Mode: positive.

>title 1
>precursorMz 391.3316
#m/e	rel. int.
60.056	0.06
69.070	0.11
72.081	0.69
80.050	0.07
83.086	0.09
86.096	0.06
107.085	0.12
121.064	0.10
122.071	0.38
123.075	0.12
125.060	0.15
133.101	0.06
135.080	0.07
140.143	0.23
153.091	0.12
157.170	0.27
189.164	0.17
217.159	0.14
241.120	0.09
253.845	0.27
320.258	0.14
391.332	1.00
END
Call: Low-mass fragments fit 157.170 C9H21N2+, 140.143 C9H18N+, 135.080 C9H11O+, 133.101 C10H13+, 125.060 C7H9O2+, 122.071 C6H8N3+, 107.085 C8H11+, 86.096 C5H12N+, 83.086 C6H11+, 80.050 C5H6N+, 72.081 C4H10N+, 69.070 C5H9+. Observed at 283 s.

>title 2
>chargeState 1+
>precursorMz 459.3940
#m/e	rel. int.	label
69.070	0.18	C5H9+
70.065	0.06	C4H8N+
72.081	0.62	C4H10N+
83.085	0.03
84.081	0.02
86.097	0.04	C5H12N+
93.070	0.02
107.086	0.06	C8H11+
125.060	0.05	C7H9O2+
135.080	0.03
138.128	0.04
139.075	0.02
140.143	1.00	C9H18N+
153.091	0.04	C9H13O2+
189.163	0.05	C14H21+
217.159	0.05	C15H21O+
320.259	0.15	C20H34NO2+
374.305	0.10	C24H40NO2+ loss of C5H11N
459.396	0.34	C29H51N2O2+ (precursor)
END
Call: Likely formula C29H50N2O2 ([M+H]+, ion C29H51N2O2+). Observed at 283 s.

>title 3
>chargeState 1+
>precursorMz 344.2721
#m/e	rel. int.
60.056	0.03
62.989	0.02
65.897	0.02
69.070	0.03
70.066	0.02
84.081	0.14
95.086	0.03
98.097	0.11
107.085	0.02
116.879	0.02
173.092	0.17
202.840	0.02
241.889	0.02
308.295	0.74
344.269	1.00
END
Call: Precursor loses HCl to 308.295. Low-mass fragments fit 98.097 C6H12N+, 84.081 C5H10N+. Observed at 286 s.

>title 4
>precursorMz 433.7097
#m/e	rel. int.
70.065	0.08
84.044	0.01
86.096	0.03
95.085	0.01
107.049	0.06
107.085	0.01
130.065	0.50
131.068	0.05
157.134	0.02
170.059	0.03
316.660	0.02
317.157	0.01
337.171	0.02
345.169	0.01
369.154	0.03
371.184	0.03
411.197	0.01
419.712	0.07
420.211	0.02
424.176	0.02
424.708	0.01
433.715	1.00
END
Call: Low-mass fragments fit 130.065 C9H8N+, 107.049 C7H7O+, 86.096 C5H12N+, 70.065 C4H8N+. Observed at 288 s.

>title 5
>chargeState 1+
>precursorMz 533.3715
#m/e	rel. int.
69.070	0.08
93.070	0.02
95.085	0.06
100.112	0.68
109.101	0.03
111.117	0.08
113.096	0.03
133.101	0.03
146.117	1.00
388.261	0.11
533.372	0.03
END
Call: Ranked ion formulas (unconfirmed): C27H54N2O6P+, score 0.73. The first would be C27H53N2O6P as [M+H]+. If C27H54N2O6P+: main product ions: 388.261 C20H39NO4P+, 146.117 C7H16NO2+, 111.117 C8H15+, 100.112 C6H14N+, 95.085 C7H11+, 69.070 C5H9+. Observed at 293 s.

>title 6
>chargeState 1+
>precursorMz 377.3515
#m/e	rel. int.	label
69.070	0.15	C5H9+
72.081	0.57	C4H10N+
81.070	0.37	C6H9+
84.044	0.46	C4H6NO+
84.081	0.20	C5H10N+
93.070	0.21	C7H9+
95.085	0.31	C7H11+
105.070	0.17	C8H9+
107.085	0.23	C8H11+
109.101	0.21	C8H13+
121.101	0.16	C9H13+
124.076	0.74	C7H10NO+
133.101	0.13	C10H13+
138.091	0.15	C8H12NO+
140.143	0.20	C9H18N+
147.117	0.24	C11H15+
156.138	0.18	C9H18NO+
157.170	0.18	C9H21N2+
342.279	0.43
359.305	0.27
360.289	0.61
377.353	1.00	C24H45N2O+ (precursor)
END
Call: Tentative composition C24H45N2O+. This ion alone may not settle the call. Observed at 293 s.

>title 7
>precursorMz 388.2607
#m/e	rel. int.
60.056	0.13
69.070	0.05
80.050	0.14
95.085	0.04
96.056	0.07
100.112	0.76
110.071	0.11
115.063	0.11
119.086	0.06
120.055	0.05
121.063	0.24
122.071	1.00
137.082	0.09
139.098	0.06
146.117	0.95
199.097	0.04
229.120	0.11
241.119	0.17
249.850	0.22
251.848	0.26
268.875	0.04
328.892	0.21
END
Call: Low-mass fragments fit 146.117 C7H16NO2+, 139.098 C6H11N4+, 137.082 C6H9N4+, 122.071 C6H8N3+, 120.055 C6H6N3+, 119.086 C9H11+, 110.071 C5H8N3+, 100.112 C6H14N+, 96.056 C4H6N3+, 80.050 C5H6N+, 69.070 C5H9+. Observed at 294 s.

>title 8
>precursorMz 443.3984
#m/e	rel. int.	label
69.070	0.16	C5H9+
70.065	0.26	C4H8N+
71.049	0.07	C4H7O+
72.081	0.55	C4H10N+
81.070	0.04
86.096	0.04	C5H12N+
93.070	0.04
107.085	0.04
109.101	0.05	C8H13+
119.085	0.04
138.127	0.03
140.143	1.00	C9H18N+
145.101	0.03
149.132	0.27	C11H17+
159.117	0.03
183.149	0.04	C10H19N2O+
201.164	0.07	C15H21+
223.217	0.03
224.220	0.03
304.263	0.19	C20H34NO+
358.311	0.13	C24H40NO+ loss of C5H11N
443.396	0.34	C29H51N2O+ (precursor)
END
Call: [M+H]+ of C29H50N2O; a weak lead is CC(C)=CCNCCCCN(CC=C(C)C)CC1C(C)=CCC2C(C)(C)C(=O)CCC12C or something close to it. Observed at 296 s.
Ranked candidates for C29H50N2O [M+H]+: CC(C)=CCNCCCCN(CC=C(C)C)CC1C(C)=CCC2C(C)(C)C(=O)CCC12C 32% | other 68%

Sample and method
Source given for the study: environmental samples
Acquired on: Q Exactive
Method: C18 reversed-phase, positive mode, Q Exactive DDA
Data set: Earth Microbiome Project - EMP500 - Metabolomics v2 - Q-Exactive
